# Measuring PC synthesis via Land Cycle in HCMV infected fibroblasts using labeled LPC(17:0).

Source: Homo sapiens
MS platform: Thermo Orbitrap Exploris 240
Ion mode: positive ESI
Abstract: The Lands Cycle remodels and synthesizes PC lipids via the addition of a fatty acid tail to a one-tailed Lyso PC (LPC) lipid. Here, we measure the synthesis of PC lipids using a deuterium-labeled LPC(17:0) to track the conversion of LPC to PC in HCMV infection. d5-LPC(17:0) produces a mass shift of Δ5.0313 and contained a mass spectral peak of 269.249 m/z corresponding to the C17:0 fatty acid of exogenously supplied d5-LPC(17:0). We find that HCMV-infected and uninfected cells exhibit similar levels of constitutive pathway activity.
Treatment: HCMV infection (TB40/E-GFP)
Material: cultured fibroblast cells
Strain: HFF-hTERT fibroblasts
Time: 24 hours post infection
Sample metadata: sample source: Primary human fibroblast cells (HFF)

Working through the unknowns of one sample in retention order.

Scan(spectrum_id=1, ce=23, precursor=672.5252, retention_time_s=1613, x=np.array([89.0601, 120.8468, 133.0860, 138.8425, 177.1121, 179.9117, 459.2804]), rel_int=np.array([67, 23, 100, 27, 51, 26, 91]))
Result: Likely formula C34H70O11 ([M+NH4]+, ion C34H74NO11+). Likely class: Organooxygen compounds.
Structure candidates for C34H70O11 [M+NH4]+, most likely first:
CCCCCCCCCCCCCCOCCOCCOCCOCCOCCOCCOCCOCCOCCOCCO, p=0.28
CCCCCCCCCCCCC(C)OCCOCCOCCOCCOCCOCCOCCOCCOCCOCCO (in silico), p=0.05
none of these, p=0.67
Peak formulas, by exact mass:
459.2804 = C20H43O11+
177.1121 = C8H17O4+
133.0860 = C6H13O3+
89.0601 = C4H9O2+

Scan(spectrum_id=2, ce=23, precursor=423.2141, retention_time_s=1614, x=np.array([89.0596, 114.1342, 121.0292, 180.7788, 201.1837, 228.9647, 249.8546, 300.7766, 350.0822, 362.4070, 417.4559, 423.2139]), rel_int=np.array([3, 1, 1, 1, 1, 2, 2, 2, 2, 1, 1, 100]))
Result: Ion formula probably C24H32NaO5+. Another ion of the same compound would help confirm this.

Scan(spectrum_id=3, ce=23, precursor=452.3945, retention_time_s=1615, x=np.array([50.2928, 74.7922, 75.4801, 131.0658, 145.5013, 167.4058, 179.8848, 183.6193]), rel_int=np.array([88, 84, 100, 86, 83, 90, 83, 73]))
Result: Ion formula probably C24H54NO6+. A better scan would help confirm this. Some main peaks are unassigned, so the spectrum may be mixed.

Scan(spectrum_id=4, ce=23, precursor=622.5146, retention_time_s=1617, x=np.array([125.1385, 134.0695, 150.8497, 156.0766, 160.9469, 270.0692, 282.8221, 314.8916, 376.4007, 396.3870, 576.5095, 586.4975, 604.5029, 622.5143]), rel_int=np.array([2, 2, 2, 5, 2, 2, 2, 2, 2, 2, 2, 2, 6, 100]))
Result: Likely inorganic or metal-containing ion. A better scan would help confirm this.

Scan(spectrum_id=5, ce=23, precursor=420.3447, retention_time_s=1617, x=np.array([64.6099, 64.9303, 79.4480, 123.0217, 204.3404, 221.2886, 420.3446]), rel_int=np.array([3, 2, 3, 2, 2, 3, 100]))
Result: Ion formula C24H47NNaO3+; adduct and structure open. Another ion of the same compound would help confirm this. The spectrum may be mixed.

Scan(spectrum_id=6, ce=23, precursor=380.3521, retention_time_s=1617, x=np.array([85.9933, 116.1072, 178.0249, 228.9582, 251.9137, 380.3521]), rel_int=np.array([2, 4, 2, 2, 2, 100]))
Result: Ion formula probably C24H46NO2+.

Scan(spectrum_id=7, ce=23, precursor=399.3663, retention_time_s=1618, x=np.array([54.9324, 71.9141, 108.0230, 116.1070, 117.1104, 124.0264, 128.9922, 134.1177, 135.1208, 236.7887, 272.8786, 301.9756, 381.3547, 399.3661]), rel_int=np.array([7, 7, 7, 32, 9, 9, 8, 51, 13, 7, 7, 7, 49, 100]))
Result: Ion formula C24H48NO3+; adduct and structure open. What was isolated is the M+1 isotope of that ion. The spectrum may be mixed.

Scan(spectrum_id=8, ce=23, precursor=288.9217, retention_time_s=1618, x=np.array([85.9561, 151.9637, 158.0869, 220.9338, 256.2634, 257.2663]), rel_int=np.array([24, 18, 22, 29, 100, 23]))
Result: Likely inorganic or metal-containing ion. A better scan would help confirm this.

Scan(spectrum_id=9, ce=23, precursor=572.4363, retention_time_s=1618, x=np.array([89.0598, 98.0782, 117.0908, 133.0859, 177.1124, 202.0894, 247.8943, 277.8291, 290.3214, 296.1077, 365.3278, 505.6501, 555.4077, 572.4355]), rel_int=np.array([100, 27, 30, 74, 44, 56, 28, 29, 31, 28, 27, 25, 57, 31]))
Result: Ion formula probably C28H62NO10+.

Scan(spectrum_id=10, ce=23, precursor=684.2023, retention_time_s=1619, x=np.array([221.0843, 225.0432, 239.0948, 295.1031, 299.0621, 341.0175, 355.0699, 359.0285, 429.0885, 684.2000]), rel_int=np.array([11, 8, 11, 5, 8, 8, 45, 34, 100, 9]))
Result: Likely siloxane background ion.

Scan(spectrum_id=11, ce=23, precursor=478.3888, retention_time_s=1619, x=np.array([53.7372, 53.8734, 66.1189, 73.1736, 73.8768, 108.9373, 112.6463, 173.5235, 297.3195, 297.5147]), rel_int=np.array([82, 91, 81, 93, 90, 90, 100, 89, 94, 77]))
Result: Ion formula probably C29H52NO4+. Some main peaks are unassigned, so the spectrum may be mixed. The spectrum may be mixed.

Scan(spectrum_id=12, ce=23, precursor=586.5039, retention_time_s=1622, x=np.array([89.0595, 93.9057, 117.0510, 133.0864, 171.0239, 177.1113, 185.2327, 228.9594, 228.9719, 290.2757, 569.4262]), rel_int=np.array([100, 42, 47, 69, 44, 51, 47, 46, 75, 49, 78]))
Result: Ion formula probably C34H68NO6+. A better scan would help confirm this. Some main peaks are unassigned, so the spectrum may be mixed.

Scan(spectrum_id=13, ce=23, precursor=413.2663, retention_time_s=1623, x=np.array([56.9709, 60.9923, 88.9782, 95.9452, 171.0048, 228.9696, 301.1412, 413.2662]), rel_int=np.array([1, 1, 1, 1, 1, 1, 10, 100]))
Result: [M+Na]+ of C24H38O4; a weak lead is Dioctyl Phthalate, CCCCCCCCOC(=O)c1ccccc1C(=O)OCCCCCCCC or something close to it. Likely class: Benzene and substituted derivatives.
Structure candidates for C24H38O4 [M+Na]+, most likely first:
Dioctyl Phthalate, CCCCCCCCOC(=O)c1ccccc1C(=O)OCCCCCCCC, p=0.52
Diisooctyl phthalate, CC(C)CCCCCOC(=O)c1ccccc1C(=O)OCCCCCC(C)C, p=0.08
none of these, p=0.40
Peak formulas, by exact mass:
413.2662 = precursor
301.1412 = C16H22NaO4+ (C8H16 lost)
60.9923 = CHO3+

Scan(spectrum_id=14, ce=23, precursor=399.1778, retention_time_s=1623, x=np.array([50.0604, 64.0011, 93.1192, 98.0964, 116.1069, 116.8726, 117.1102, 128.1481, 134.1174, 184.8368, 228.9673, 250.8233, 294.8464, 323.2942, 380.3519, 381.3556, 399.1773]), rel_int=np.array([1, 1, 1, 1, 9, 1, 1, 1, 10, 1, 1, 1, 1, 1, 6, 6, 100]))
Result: No confident formula. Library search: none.

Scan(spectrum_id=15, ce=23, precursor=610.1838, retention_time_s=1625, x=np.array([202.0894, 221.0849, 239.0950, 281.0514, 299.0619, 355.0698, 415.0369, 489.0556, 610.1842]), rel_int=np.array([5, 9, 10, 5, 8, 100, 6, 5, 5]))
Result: Likely siloxane background ion.

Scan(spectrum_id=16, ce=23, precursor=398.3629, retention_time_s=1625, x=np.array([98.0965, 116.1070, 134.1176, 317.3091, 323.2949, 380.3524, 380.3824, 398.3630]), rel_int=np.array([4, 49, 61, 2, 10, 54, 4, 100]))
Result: A weak lead: FA 18:1 amide of diisopropanolamine, C24H47NO3, [M+H]+.
Peak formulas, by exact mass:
398.3630 = precursor
380.3524 = C24H46NO2+ (H2O lost)
323.2949 = C21H39O2+ (C3H9NO lost)
134.1176 = C6H16NO2+
116.1070 = C6H14NO+
98.0965 = C6H12N+

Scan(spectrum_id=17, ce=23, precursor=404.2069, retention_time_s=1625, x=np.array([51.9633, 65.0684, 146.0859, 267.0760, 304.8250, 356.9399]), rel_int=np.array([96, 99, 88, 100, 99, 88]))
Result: Ion formula probably C22H30NO6+. A better scan would help confirm this. Some main peaks are unassigned, so the spectrum may be mixed.

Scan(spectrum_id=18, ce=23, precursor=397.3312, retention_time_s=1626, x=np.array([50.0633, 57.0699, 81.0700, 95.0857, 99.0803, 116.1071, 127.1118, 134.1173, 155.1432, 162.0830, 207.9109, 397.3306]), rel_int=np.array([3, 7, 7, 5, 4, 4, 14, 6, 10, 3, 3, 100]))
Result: Ion formula probably C24H45O4+.
Peak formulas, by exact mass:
397.3306 = precursor
155.1432 = C10H19O+
127.1118 = C8H15O+
99.0803 = C6H11O+
95.0857 = C7H11+
81.0700 = C6H9+
57.0699 = C4H9+

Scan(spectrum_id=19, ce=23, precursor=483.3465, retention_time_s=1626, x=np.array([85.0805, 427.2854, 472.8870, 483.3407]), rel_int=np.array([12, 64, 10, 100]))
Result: Ion formula probably C31H47O4+. A better scan would help confirm this.
Peak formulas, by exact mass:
427.2854 = C27H39O4+ (C4H8 lost)

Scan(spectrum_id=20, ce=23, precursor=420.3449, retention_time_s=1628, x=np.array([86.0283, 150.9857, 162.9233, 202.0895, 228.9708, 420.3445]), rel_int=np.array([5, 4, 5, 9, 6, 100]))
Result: Ion formula C24H47NNaO3+; adduct and structure open. Another ion of the same compound would help confirm this. The spectrum may be mixed.

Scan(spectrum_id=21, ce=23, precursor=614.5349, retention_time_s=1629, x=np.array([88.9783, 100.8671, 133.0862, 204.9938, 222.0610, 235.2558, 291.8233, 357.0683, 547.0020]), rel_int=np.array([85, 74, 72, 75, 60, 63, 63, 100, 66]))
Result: Ion formula probably C36H72NO6+. A better scan would help confirm this. Some main peaks are unassigned, so the spectrum may be mixed.

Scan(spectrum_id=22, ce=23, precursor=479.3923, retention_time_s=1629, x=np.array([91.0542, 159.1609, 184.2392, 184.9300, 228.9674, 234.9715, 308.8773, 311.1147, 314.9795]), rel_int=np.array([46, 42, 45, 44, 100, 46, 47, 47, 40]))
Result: Ion formula probably C29H52NO4+. What was isolated is the M+1 isotope of that ion.
